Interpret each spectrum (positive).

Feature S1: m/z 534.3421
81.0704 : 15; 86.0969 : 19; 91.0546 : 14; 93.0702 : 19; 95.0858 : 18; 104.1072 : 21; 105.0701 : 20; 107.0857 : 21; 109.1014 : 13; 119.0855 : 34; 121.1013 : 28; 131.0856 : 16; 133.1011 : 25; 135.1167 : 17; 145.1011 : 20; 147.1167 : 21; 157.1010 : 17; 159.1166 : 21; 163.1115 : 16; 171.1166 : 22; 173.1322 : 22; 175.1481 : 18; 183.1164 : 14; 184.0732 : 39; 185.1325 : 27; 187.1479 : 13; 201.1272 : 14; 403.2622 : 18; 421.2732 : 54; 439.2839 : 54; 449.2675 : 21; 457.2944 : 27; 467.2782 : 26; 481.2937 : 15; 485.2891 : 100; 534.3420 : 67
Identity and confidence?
Candidate ion formulas, none certain: C30H48NO7+, score 0.88. Under C30H48NO7+: peaks explained: 485.2891 C29H41O6+, 457.2944 C28H41O5+, 439.2839 C28H39O4+, 421.2732 C28H37O3+, 201.1272 C14H17O+, 187.1479 C14H19+, 185.1325 C14H17+, 183.1164 C14H15+, 175.1481 C13H19+, 173.1322 C13H17+, 171.1166 C13H15+, 163.1115 C11H15O+, 159.1166 C12H15+, 157.1010 C12H13+, 147.1167 C11H15+, 145.1011 C11H13+, 135.1167 C10H15+, 133.1011 C10H13+, 131.0856 C10H11+, 121.1013 C9H13+, 119.0855 C9H11+, 109.1014 C8H13+, 107.0857 C8H11+, 105.0701 C8H9+, 104.1072 C5H14NO+, 95.0858 C7H11+, 93.0702 C7H9+, 91.0546 C7H7+, 86.0969 C5H12N+, 81.0704 C6H9+. Collision energy 27.5.

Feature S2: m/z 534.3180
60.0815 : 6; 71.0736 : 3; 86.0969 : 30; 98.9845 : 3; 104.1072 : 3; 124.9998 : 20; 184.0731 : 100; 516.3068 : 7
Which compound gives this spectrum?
Likely the lipid PC 18:2 (C26H48NO8P, [M+H]+). Confidence 0.72. Collision energy 27.5.
Peak formulas, by exact mass: m/z 60.0815 C3H10N+; m/z 86.0969 C5H12N+; m/z 124.9998 C2H6O4P+; m/z 184.0731 C5H15NO4P+

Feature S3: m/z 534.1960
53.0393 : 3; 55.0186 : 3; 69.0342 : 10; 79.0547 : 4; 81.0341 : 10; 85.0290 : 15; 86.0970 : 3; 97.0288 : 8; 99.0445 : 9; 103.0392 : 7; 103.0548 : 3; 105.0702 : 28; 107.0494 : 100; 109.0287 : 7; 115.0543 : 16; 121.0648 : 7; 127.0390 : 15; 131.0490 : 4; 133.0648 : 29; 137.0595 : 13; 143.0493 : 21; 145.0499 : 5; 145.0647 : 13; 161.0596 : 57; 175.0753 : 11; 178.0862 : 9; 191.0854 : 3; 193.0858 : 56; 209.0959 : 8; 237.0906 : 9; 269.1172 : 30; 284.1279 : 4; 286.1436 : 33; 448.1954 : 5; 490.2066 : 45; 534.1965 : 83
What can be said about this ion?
Best ion formula, uncertain: C26H32NO11+. Confidence 0.81. Collision energy 27.5.
Peak formulas, by exact mass: m/z 69.0342 C4H5O+; m/z 81.0341 C5H5O+; m/z 85.0290 C4H5O2+; m/z 97.0288 C5H5O2+; m/z 99.0445 C5H7O2+; m/z 103.0392 C4H7O3+; m/z 105.0702 C8H9+; m/z 107.0494 C7H7O+; m/z 109.0287 C6H5O2+; m/z 115.0543 C9H7+; m/z 121.0648 C8H9O+; m/z 127.0390 C6H7O3+; m/z 133.0648 C9H9O+; m/z 137.0595 C8H9O2+; m/z 143.0493 C10H7O+; m/z 145.0499 C6H9O4+; m/z 145.0647 C10H9O+; m/z 161.0596 C10H9O2+; m/z 175.0753 C11H11O2+; m/z 178.0862 C10H12NO2+; m/z 193.0858 C11H13O3+; m/z 209.0959 C15H13O+; m/z 237.0906 C16H13O2+; m/z 269.1172 C17H17O3+; m/z 284.1279 C17H18NO3+; m/z 286.1436 C17H20NO3+; m/z 490.2066 C25H32NO9+ (CO2 lost); m/z 534.1965 precursor

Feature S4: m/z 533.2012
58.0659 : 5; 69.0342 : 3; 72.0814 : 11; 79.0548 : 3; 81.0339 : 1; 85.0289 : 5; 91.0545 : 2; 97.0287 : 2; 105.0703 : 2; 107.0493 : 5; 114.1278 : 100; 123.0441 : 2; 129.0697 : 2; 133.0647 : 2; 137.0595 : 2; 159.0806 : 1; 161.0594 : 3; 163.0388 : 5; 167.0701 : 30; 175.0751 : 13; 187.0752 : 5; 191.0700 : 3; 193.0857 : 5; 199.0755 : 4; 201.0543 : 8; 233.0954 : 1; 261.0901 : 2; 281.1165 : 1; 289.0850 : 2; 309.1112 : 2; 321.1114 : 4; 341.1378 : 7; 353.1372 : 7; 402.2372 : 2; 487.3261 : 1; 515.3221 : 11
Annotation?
Low-mass fragments fit 114.1278 C7H16N+, 107.0493 C7H7O+, 72.0814 C4H10N+. Collision energy 27.5.

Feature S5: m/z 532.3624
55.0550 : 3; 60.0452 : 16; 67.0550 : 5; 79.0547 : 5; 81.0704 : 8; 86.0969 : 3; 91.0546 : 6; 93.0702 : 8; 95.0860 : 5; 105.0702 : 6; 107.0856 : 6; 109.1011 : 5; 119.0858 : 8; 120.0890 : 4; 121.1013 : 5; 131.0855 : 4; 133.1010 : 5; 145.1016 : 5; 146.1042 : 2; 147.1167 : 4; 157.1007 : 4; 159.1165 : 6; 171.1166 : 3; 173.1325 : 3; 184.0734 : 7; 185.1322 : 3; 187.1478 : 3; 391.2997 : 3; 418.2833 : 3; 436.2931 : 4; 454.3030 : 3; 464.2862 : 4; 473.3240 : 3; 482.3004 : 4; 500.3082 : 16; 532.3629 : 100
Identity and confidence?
Low-mass fragments fit 173.1325 C13H17+, 171.1166 C13H15+, 147.1167 C11H15+, 145.1016 C11H13+, 133.1010 C10H13+, 131.0855 C10H11+, 121.1013 C9H13+, 119.0858 C9H11+, 109.1011 C8H13+, 107.0856 C8H11+, 105.0702 C8H9+, 95.0860 C7H11+, 93.0702 C7H9+, 91.0546 C7H7+, 86.0969 C5H12N+, 81.0704 C6H9+, 79.0547 C6H7+. Often a marker: 91.0546 (benzyl or tropylium); isomers are possible. Collision energy 27.5.

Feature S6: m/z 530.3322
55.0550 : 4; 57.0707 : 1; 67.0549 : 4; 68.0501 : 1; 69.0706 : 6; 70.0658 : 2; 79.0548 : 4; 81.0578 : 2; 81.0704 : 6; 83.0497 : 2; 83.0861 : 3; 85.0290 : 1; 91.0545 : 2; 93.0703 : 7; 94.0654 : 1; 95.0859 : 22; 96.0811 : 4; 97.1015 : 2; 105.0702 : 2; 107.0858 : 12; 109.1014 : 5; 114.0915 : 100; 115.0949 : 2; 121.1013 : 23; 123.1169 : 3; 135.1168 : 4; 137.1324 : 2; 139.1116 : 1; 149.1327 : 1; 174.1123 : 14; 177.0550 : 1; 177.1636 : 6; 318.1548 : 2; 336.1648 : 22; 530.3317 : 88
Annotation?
Candidate ion formulas, none certain: C27H48NO9+, score 0.64. Under C27H48NO9+: fragment formulas: 336.1648 C14H26NO8+, 177.1636 C13H21+, 174.1123 C8H16NO3+, 135.1168 C10H15+, 121.1013 C9H13+, 109.1014 C8H13+, 107.0858 C8H11+, 95.0859 C7H11+, 93.0703 C7H9+, 81.0704 C6H9+, 79.0548 C6H7+, 69.0706 C5H9+, 67.0549 C5H7+, 55.0550 C4H7+. Collision energy 27.5.

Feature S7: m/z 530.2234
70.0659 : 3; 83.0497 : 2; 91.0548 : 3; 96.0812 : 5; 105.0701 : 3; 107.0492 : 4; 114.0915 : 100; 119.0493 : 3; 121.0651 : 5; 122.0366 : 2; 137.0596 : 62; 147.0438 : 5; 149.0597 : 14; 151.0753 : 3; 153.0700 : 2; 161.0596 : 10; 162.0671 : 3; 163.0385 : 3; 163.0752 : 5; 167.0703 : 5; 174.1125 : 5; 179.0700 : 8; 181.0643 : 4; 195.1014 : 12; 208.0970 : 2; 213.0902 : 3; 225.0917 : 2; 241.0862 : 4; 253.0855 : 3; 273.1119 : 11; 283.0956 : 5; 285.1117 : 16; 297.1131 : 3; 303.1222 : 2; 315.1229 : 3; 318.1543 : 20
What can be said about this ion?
Candidate ion formulas, none certain: C24H36NO12+, score 0.61. Under C24H36NO12+: assigned ions: 318.1543 C14H24NO7+, 285.1117 C17H17O4+, 273.1119 C16H17O4+, 241.0862 C15H13O3+, 195.1014 C11H15O3+, 179.0700 C10H11O3+, 174.1125 C8H16NO3+, 167.0703 C9H11O3+, 163.0752 C10H11O2+, 161.0596 C10H9O2+, 149.0597 C9H9O2+, 147.0438 C9H7O2+, 137.0596 C8H9O2+, 121.0651 C8H9O+, 107.0492 C7H7O+. Collision energy 27.5.

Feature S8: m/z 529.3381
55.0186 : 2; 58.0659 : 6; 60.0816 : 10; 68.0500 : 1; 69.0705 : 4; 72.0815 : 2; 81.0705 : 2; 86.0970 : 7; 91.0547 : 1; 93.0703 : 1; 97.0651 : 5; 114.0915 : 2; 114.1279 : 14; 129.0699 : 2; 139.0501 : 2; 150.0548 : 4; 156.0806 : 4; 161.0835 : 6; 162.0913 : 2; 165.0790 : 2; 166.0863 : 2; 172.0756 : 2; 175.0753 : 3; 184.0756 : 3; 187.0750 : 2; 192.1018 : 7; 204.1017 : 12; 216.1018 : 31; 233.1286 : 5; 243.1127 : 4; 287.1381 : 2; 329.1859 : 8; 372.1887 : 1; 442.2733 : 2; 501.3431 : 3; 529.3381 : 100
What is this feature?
Candidate ion formulas, none certain: C29H45N4O5+, score 0.12. Low-mass fragments fit 156.0806 C11H10N+, 150.0548 C8H8NO2+, 139.0501 C6H7N2O2+, 129.0699 C10H9+, 114.1279 C7H16N+, 114.0915 C6H12NO+, 97.0651 C6H9O+, 86.0970 C5H12N+, 81.0705 C6H9+. Collision energy 27.5.

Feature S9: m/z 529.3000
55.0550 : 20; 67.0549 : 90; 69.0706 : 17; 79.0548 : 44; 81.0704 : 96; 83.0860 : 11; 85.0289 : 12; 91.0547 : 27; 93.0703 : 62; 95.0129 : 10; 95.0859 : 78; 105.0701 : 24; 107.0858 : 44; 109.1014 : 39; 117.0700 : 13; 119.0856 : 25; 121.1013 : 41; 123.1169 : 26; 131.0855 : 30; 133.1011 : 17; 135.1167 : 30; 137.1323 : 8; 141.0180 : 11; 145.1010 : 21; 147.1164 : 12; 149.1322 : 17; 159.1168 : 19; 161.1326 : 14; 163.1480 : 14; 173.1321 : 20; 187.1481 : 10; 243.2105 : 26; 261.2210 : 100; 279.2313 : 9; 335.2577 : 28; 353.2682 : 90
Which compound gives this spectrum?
Ion C27H45O10+, likely [M+H]+ of C27H44O10; structure open. Class: Fatty Acyls. Confidence 0.82. Collision energy 27.5.
Possible structures for C27H44O10 [M+H]+ (probability): CCC=CCC=CCC=CCCCCCCCC(=O)OCC(O)COC1OC(C(=O)O)C(O)C(O)C1O (in silico), p=13%; not listed, p=87%
Peak formulas, by exact mass: m/z 55.0550 C4H7+; m/z 67.0549 C5H7+; m/z 69.0706 C5H9+; m/z 79.0548 C6H7+; m/z 81.0704 C6H9+; m/z 83.0860 C6H11+; m/z 85.0289 C4H5O2+; m/z 91.0547 C7H7+; m/z 93.0703 C7H9+; m/z 95.0129 C5H3O2+; m/z 95.0859 C7H11+; m/z 105.0701 C8H9+; m/z 107.0858 C8H11+; m/z 109.1014 C8H13+; m/z 117.0700 C9H9+; m/z 119.0856 C9H11+; m/z 121.1013 C9H13+; m/z 123.1169 C9H15+; m/z 131.0855 C10H11+; m/z 133.1011 C10H13+; m/z 135.1167 C10H15+; m/z 137.1323 C10H17+; m/z 141.0180 C6H5O4+; m/z 145.1010 C11H13+; m/z 147.1164 C11H15+; m/z 149.1322 C11H17+; m/z 159.1168 C12H15+; m/z 161.1326 C12H17+; m/z 163.1480 C12H19+; m/z 173.1321 C13H17+; m/z 187.1481 C14H19+; m/z 243.2105 C18H27+; m/z 261.2210 C18H29O+; m/z 279.2313 C18H31O2+; m/z 335.2577 C21H35O3+; m/z 353.2682 C21H37O4+

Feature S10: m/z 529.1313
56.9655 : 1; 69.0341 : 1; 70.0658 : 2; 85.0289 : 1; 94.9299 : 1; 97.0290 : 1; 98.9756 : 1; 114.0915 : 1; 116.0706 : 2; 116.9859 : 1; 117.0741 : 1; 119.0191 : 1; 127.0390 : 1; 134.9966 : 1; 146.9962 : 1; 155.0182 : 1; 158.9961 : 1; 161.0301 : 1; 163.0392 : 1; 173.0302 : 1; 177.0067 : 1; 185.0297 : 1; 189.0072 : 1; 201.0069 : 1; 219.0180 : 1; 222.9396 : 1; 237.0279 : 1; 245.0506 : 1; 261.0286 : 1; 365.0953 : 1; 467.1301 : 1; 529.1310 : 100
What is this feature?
Low-mass fragments fit 127.0390 C6H7O3+, 116.0706 C5H10NO2+, 114.0915 C6H12NO+, 97.0290 C5H5O2+, 85.0289 C4H5O2+. Collision energy 27.5.

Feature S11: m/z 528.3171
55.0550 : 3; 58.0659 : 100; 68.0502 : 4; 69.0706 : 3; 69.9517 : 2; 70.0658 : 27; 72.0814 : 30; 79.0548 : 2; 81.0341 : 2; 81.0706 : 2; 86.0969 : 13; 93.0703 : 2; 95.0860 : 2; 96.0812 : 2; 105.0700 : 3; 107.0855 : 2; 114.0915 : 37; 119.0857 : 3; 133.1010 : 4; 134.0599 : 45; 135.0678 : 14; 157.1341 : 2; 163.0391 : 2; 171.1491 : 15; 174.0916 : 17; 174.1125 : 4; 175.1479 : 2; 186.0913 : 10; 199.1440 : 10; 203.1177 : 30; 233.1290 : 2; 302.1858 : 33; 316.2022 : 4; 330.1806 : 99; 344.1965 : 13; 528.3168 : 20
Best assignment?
Best ion formula, uncertain: C28H42N5O5+. Confidence 0.59. Collision energy 27.5.
Peak formulas, by exact mass: m/z 58.0659 C3H8N+; m/z 68.0502 C4H6N+; m/z 70.0658 C4H8N+; m/z 72.0814 C4H10N+; m/z 86.0969 C5H12N+; m/z 114.0915 C6H12NO+; m/z 133.1010 C10H13+; m/z 134.0599 C8H8NO+; m/z 135.0678 C8H9NO+•; m/z 171.1491 C9H19N2O+; m/z 174.0916 C11H12NO+; m/z 174.1125 C8H16NO3+; m/z 186.0913 C12H12NO+; m/z 199.1440 C10H19N2O2+; m/z 203.1177 C12H15N2O+; m/z 302.1858 C17H24N3O2+; m/z 330.1806 C18H24N3O3+; m/z 344.1965 C19H26N3O3+; m/z 528.3168 precursor

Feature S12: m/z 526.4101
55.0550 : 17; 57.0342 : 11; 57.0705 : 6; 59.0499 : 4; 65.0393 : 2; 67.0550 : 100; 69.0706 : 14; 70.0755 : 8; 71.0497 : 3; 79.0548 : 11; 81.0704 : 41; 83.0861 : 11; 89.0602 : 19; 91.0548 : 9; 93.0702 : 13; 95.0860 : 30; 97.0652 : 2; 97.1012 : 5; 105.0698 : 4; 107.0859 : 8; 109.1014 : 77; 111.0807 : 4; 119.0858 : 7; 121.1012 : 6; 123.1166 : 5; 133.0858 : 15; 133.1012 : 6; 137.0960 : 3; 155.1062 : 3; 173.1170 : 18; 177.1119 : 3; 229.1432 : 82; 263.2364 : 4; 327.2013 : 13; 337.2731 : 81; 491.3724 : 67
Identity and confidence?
Best ion formula, uncertain: C30H56NO6+. Collision energy 27.5.
Peak formulas, by exact mass: m/z 55.0550 C4H7+; m/z 57.0342 C3H5O+; m/z 57.0705 C4H9+; m/z 59.0499 C3H7O+; m/z 67.0550 C5H7+; m/z 69.0706 C5H9+; m/z 79.0548 C6H7+; m/z 81.0704 C6H9+; m/z 83.0861 C6H11+; m/z 91.0548 C7H7+; m/z 93.0702 C7H9+; m/z 95.0860 C7H11+; m/z 97.1012 C7H13+; m/z 107.0859 C8H11+; m/z 109.1014 C8H13+; m/z 111.0807 C7H11O+; m/z 119.0858 C9H11+; m/z 121.1012 C9H13+; m/z 123.1166 C9H15+; m/z 133.1012 C10H13+; m/z 173.1170 C9H17O3+; m/z 229.1432 C12H21O4+; m/z 263.2364 C18H31O+; m/z 337.2731 C21H37O3+; m/z 491.3724 C30H51O5+ (H2O + NH3 lost)

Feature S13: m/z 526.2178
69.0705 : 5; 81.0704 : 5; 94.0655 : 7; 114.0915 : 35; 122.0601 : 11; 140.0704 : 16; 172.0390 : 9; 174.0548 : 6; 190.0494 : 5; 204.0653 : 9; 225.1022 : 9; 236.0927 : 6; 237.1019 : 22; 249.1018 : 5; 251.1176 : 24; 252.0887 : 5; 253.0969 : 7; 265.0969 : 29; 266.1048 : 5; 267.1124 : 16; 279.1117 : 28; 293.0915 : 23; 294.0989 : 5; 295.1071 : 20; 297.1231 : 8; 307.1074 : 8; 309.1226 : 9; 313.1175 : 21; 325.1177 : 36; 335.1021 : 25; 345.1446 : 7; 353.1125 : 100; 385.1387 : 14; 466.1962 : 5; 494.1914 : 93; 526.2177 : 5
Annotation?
Low-mass fragments fit 140.0704 C7H10NO2+, 122.0601 C7H8NO+, 114.0915 C6H12NO+, 94.0655 C6H8N+. Collision energy 27.5.

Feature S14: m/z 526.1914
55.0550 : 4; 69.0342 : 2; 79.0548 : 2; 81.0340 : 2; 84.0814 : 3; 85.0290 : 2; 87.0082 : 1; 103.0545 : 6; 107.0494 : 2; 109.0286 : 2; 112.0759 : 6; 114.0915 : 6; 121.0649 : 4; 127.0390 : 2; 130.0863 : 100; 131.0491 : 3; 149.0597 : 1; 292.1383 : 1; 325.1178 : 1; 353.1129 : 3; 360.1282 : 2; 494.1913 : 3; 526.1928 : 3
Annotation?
Low-mass fragments fit 130.0863 C6H12NO2+, 114.0915 C6H12NO+, 112.0759 C6H10NO+, 103.0545 C8H7+. Collision energy 27.5.

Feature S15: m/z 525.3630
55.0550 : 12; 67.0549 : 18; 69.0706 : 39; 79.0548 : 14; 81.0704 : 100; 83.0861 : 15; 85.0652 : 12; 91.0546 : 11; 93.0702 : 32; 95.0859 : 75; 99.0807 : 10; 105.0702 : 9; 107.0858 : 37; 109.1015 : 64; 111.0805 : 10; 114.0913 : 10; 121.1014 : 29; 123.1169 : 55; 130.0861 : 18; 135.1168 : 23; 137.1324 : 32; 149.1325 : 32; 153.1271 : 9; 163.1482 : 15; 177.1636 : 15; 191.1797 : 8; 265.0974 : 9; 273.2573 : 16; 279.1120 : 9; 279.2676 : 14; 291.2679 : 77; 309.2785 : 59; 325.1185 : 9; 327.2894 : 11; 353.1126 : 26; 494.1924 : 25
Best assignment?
Low-mass fragments fit 163.1482 C12H19+, 153.1271 C10H17O+, 149.1325 C11H17+, 137.1324 C10H17+, 135.1168 C10H15+, 130.0861 C6H12NO2+, 123.1169 C9H15+, 121.1014 C9H13+, 114.0913 C6H12NO+, 111.0805 C7H11O+, 109.1015 C8H13+, 107.0858 C8H11+, 105.0702 C8H9+, 99.0807 C6H11O+, 95.0859 C7H11+, 93.0702 C7H9+, 91.0546 C7H7+, 85.0652 C5H9O+, 83.0861 C6H11+, 81.0704 C6H9+, 79.0548 C6H7+. Collision energy 27.5.

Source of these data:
Organism listed for the study: Ziziphus jujuba
Mass spectrometer: Q Exactive
Study: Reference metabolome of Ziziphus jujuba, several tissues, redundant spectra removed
